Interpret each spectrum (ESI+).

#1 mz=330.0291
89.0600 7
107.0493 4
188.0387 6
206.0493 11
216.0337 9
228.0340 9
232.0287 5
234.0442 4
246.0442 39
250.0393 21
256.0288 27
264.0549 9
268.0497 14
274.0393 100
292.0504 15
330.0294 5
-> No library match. Candidate ion formulas, none certain: C13H14ClNO5P+, score 0.09. Losses from the precursor: C2H2O3 to 256.0288. By mass alone: 89.0600 C4H9O2+. CE 20.

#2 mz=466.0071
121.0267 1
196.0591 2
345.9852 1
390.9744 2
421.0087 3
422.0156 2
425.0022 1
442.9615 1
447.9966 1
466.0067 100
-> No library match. No formula scored well. Losses from the precursor: H2O to 447.9966, C2H5NO2 to 390.9744. CE 10.

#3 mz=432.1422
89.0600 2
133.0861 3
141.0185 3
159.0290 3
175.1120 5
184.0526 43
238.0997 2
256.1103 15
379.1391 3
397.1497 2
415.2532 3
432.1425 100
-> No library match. Candidate ion formulas, none certain: C23H23NNaO6+, score 0.29; C18H27NO9P+, score 0.11; C19H27ClNO8+, score 0.09. Losses from the precursor: C6H8O6 to 256.1103. By mass alone: 159.0290 C6H7O5+, 141.0185 C6H5O4+, 133.0861 C6H13O3+, 89.0600 C4H9O2+. CE 20.

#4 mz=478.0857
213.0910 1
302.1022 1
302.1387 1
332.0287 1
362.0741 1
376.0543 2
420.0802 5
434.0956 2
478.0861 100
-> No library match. No formula scored well. Losses from the precursor: CO2 to 434.0956, C6H10O4 to 332.0287. CE 20.

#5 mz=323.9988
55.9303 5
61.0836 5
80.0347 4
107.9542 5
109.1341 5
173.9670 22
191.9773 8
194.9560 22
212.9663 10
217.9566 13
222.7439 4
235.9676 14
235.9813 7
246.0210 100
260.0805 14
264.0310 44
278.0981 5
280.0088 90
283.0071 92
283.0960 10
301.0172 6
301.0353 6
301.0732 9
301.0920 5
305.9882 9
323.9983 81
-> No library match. No formula scored well. Losses from the precursor: CO2 to 280.0088, C5H7NO3 to 194.9560. CE 10.

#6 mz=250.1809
58.0654 100 C3H8N+ loss of C12H16O2
83.0858 4 C6H11+ loss of C9H13NO2
147.0443 10
194.1264 4
198.9234 5
204.1020 7
224.9280 5
226.9273 6
232.0969 4
-> [M+H]+ of C15H23NO2; best candidate, uncertain: N,O-Desmethyltramadol, CN(C)CC1CCCCC1(O)c1cccc(O)c1. (p = 0.68). CE 30.
Possible structures for C15H23NO2 [M+H]+ (probability): N,O-Desmethyltramadol, CN(C)CC1CCCCC1(O)c1cccc(O)c1, p=68%; not listed, p=32%

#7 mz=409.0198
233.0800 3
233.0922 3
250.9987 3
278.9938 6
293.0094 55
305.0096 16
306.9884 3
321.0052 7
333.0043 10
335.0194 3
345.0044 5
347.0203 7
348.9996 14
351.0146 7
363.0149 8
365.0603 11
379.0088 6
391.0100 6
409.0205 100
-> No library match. Candidate ion formulas, none certain: C14H15Cl2N2O8+, score 0.24. Losses from the precursor: H2O to 391.0100, CH2O to 379.0088, CH2O2 to 363.0149, C2H4O2 to 348.9996. CE 10.

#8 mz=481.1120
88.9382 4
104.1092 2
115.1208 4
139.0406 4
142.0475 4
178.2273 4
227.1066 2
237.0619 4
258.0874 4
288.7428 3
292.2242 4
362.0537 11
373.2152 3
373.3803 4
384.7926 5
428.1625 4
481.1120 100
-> Composition C16H22N6NaO8S+; not identified further. This scan alone may not settle the call. CE 10.

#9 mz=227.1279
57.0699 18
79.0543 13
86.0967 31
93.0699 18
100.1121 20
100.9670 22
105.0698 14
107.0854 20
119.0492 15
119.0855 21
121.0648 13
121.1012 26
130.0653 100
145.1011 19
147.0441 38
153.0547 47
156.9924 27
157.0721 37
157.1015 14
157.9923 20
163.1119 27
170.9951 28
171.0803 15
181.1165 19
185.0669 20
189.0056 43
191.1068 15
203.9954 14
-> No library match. No formula scored well. Losses from the precursor: 2 H2O to 191.1068, CH2O2 + H2O to 163.1119. By mass alone: 163.1119 C11H15O+, 153.0547 C8H9O3+, 130.0653 C9H8N+, 121.1012 C9H13+, 121.0648 C8H9O+, 119.0855 C9H11+, 107.0854 C8H11+, 105.0698 C8H9+, 93.0699 C7H9+, 86.0967 C5H12N+, 79.0543 C6H7+, 57.0699 C4H9+. Possible markers: 130.0653 (indole methylene), 86.0967 (leucine or isoleucine immonium). CE 30.

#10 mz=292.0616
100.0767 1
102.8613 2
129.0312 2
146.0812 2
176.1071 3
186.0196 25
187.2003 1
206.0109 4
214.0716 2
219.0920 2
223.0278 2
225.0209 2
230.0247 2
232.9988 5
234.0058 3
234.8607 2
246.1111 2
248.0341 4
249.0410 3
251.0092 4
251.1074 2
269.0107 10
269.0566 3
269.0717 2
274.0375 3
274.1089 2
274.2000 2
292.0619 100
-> Best ion formula, uncertain: C12H15NNaO4S+. CE 15.

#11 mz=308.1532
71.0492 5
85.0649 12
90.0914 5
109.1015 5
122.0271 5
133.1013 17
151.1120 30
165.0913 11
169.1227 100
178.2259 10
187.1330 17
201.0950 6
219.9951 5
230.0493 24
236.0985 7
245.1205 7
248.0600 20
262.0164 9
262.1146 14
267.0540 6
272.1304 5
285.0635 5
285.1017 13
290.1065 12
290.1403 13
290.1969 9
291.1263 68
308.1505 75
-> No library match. Candidate ion formulas, none certain: C13H26NO5S+, score 0.86. Assuming C13H26NO5S+: fragments: 291.1263 C13H23O5S+, 245.1205 C12H21O3S+, 201.0950 C10H17O2S+, 187.1330 C10H19O3+, 169.1227 C10H17O2+, 165.0913 C10H13O2+, 151.1120 C10H15O+, 133.1013 C10H13+, 122.0271 C3H8NO2S+, 109.1015 C8H13+, 90.0914 C4H12NO+, 85.0649 C5H9O+, 71.0492 C4H7O+. Losses from the precursor: NH3 to 291.1263. CE 15.

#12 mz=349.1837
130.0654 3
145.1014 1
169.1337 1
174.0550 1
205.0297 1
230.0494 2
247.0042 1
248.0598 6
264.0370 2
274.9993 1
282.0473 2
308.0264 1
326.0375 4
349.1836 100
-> Best ion formula, uncertain: C14H30NaO8+. This ion alone may not settle the call. CE 15.

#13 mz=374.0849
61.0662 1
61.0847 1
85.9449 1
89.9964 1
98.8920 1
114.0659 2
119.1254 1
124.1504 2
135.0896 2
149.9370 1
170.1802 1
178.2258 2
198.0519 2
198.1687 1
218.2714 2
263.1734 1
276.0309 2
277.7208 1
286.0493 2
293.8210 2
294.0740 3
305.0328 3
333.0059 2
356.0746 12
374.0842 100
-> Composition C16H17NNaO8+; not identified further. This scan alone may not settle the call. CE 15.

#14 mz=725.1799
107.0490 4 C7H7O+
198.0524 100 C10H9NNaO2+
199.0212 5 C6H8NaO6+
276.0646 4
294.0737 13 C15H13NNaO4+
338.0628 5
356.0739 43 C16H15NNaO7+
374.0845 95
-> Best ion formula, uncertain: C32H34N2NaO16+. (p = 0.84). CE 25.

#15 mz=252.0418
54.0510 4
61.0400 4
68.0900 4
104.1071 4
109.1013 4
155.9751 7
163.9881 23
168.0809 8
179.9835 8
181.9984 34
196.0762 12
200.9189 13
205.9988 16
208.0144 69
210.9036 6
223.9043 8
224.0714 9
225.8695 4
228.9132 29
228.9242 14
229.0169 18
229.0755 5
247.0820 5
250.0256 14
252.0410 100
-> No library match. No formula scored well. Losses from the precursor: C2H6O to 205.9988. CE 20.

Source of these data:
Species named by the depositors: Homo sapiens
Dataset: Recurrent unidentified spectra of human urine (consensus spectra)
